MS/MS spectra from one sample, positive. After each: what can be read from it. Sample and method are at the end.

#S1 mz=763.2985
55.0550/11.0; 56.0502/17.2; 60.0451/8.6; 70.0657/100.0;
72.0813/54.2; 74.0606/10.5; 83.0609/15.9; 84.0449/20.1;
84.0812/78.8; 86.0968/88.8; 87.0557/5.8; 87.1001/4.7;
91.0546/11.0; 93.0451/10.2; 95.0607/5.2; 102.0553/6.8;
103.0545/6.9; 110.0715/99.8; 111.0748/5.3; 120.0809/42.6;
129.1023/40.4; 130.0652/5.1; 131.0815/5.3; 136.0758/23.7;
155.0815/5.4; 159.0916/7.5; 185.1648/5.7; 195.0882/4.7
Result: Low-mass fragments fit 159.0916 C10H11N2+, 131.0815 C5H11N2O2+, 130.0652 C9H8N+, 120.0809 C8H10N+, 110.0715 C5H8N3+, 103.0545 C8H7+, 102.0553 C4H8NO2+, 95.0607 C5H7N2+, 93.0451 C5H5N2+, 91.0546 C7H7+, 87.0557 C3H7N2O+, 86.0968 C5H12N+, 84.0812 C5H10N+, 84.0449 C4H6NO+, 83.0609 C4H7N2+, 74.0606 C3H8NO+, 72.0813 C4H10N+, 70.0657 C4H8N+, 60.0451 C2H6NO+, 56.0502 C3H6N+, 55.0550 C4H7+. Retention 147 s.

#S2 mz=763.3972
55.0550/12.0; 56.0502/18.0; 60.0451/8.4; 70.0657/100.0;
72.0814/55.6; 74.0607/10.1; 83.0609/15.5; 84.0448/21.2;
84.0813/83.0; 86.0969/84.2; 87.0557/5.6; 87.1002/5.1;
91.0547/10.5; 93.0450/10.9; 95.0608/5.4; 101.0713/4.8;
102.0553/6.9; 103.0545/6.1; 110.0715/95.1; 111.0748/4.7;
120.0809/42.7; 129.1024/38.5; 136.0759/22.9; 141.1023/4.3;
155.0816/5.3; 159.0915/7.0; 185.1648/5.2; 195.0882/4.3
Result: Low-mass fragments fit 159.0915 C10H11N2+, 120.0809 C8H10N+, 110.0715 C5H8N3+, 103.0545 C8H7+, 102.0553 C4H8NO2+, 95.0608 C5H7N2+, 93.0450 C5H5N2+, 91.0547 C7H7+, 87.0557 C3H7N2O+, 86.0969 C5H12N+, 84.0813 C5H10N+, 84.0448 C4H6NO+, 83.0609 C4H7N2+, 74.0607 C3H8NO+, 72.0814 C4H10N+, 70.0657 C4H8N+, 60.0451 C2H6NO+, 56.0502 C3H6N+, 55.0550 C4H7+. Retention 147 s.

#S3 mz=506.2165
58.9957/11.8 = C2H3S+; 70.0657/20.0 = C4H8N+; 72.0814/13.3 = C4H10N+; 76.0222/57.6 = C2H6NS+;
76.0400/15.1 = C2H6NO2+; 84.0449/28.3 = C4H6NO+; 84.0813/22.3 = C5H10N+; 85.0401/23.3 = C3H5N2O+;
86.0969/28.0 = C5H12N+; 99.0446/32.1 = C5H7O2+; 116.0168/17.4 = C4H6NOS+; 120.0811/12.0 = C8H10N+;
130.0498/39.7 = C5H8NO3+; 131.0453/14.3 = C4H7N2O3+; 145.0605/20.9 = C5H9N2O3+; 157.0684/38.4 = C8H13OS+;
162.0218/33.9 = C5H8NO3S+; 167.1065/20.7 = C10H15O2+; 177.0329/100.0 = C5H9N2O3S+; 179.0485/63.1 = C5H11N2O3S+;
184.0737/13.3 = C9H12O4+•; 199.1330/29.1 = C11H19O3+; 231.1053/14.8 = C11H19O3S+; 256.1352/17.7 = C16H18NO2+;
306.0750/16.5 = C10H16N3O6S+; 359.1631/38.1 = C16H27N2O5S+; 377.1748/11.8 = C16H29N2O6S+; 431.1834/18.3 = C19H31N2O7S+
Result: Best ion formula, uncertain: C21H36N3O9S+. A better scan would help confirm this. Confidence 0.74. Retention 147 s.

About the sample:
Organism or sample type: Golden Syrian hamster
MS platform: Q Exactive Plus
Treatment: antibiotics
Method: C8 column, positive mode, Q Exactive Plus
Health: infected with Leishmania donovani
Material: liver
Dataset: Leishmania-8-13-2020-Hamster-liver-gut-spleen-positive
